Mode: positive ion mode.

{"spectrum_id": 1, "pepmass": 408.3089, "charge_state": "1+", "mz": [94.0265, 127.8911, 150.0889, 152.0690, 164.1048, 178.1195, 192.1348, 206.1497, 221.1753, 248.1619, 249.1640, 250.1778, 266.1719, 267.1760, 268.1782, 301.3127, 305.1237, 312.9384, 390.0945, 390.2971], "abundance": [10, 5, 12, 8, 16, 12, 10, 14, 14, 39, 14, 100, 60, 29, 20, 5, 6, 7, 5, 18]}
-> Best ion formula, uncertain: C22H43NNaO4+. This scan alone may not settle the call. Eluted at 1463 s.
Assigned peaks: 390.2971 = C22H41NNaO3+; 266.1719 = C13H25NNaO3+; 250.1778 = C13H25NNaO2+; 248.1619 = C13H23NNaO2+; 221.1753 = C11H25O4+; 178.1195 = C9H17NNaO+; 164.1048 = C8H15NNaO+; 152.0690 = C6H11NNaO2+; 150.0889 = C7H13NNaO+; 94.0265 = C3H5NNaO+

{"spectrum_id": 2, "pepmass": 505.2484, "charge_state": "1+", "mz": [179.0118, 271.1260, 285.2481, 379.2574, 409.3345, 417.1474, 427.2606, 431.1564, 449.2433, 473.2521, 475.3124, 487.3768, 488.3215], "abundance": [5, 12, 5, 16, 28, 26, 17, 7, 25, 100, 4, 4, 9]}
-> Best ion formula, uncertain: C24H43O7P2+. This scan alone may not settle the call. Much of the strong signal is not assigned to this ion. Eluted at 1466 s.

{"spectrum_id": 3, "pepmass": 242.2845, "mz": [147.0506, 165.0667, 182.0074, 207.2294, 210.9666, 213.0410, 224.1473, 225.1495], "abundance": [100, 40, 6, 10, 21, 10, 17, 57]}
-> Best ion formula, uncertain: C16H36N+. Eluted at 1472 s.

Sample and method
Sample origin: Homo sapiens
Mass spectrometer: LTQ Orbitrap Velos
This injection: strain: Calu-3; extract: MPLEx chloroform/methanol, organic phase (lipids); method: lipidomics LC-MS/MS, positive mode, C18 column, LTQ Orbitrap Velos; material: cultured lung cells, lipid extract; treatment: mock infection; time: 12 h
Project: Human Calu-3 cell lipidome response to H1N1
